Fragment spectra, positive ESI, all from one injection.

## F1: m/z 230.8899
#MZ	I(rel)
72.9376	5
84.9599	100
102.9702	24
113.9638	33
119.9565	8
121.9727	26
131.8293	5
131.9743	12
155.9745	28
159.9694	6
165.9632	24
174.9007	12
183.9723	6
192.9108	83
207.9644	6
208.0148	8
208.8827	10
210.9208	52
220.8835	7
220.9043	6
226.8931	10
Likely inorganic or metal-containing ion. Elutes at 12.2 min.

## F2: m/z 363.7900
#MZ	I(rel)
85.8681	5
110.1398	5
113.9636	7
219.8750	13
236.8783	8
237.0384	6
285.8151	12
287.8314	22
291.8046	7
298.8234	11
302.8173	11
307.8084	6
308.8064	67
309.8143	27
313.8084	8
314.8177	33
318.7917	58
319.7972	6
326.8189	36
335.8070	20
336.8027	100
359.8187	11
Likely inorganic or metal-containing ion. Elutes at 12.2 min.

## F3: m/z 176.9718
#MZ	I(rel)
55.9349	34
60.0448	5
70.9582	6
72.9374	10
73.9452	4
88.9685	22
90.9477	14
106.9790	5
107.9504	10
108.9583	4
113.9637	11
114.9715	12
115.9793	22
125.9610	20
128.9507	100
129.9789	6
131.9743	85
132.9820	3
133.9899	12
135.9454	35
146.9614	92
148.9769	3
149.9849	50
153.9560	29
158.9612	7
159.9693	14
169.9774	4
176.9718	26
Likely inorganic or metal-containing ion. Elutes at 12.2 min.

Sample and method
Instrument: Q Exactive
Run details: run type: blank; method: C18 reversed-phase, positive mode, Q Exactive
Project: SEED - - part 1 Jan 2018
